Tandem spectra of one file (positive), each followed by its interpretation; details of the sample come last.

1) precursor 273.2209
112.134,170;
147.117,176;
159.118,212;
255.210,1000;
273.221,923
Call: The ion is C19H29O+. RT 4.0 min.
Candidates for C19H30O2 [M+H-H2O]+, with the chance of each: Dihydrotestosterone, CC12CCC3C(CCC4CC(=O)CCC43C)C1CCC2O, p=0.28; Androsterone, CC12CCC3C(CCC4CC(O)CCC43C)C1CCC2=O, p=0.06; CC12CC3CCC4CC(O)CCC4(C)C3CC1CCC2=O, p=0.04; something else, p=0.62

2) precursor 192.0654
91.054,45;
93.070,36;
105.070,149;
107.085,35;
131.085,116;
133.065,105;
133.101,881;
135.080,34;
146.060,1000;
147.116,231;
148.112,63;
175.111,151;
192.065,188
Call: Fragment formulas: 146.060 C9H8NO+, 133.065 C9H9O+, 105.070 C8H9+, 91.054 C7H7+. Ion C10H10NO3+, likely [M+H]+ of C10H9NO3; structure open. RT 2.6 min.

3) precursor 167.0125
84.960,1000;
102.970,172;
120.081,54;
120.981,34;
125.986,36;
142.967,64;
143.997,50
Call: Likely calcium adduct ion: CaC5H7N2O2+. RT 2.6 min.

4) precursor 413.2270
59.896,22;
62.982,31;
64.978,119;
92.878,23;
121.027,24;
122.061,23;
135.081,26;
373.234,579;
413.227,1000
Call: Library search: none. No confident formula. RT 4.0 min.

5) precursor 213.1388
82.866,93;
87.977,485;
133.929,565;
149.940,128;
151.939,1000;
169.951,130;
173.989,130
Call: Reads as inorganic or metal-containing ion. RT 8.1 min.

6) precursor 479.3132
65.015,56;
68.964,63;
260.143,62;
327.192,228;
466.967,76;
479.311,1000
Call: Ion formula probably C29H44NaO4+. RT 7.4 min.

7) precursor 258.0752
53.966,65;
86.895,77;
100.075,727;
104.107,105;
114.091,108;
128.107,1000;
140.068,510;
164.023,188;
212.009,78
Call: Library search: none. No confident formula. Low-mass fragments fit 114.091 C6H12NO+, 104.107 C5H14NO+, 100.075 C5H10NO+. RT 0.6 min.

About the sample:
Sample origin: Rattus
Instrument: Q Exactive
Preparation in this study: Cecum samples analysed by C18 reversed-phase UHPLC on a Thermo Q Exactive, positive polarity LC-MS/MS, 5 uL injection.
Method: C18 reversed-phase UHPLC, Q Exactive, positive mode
Material: cecum
Dataset: SEED - Rat Cecum
Keywords: SEED, CMI, rat, cecum
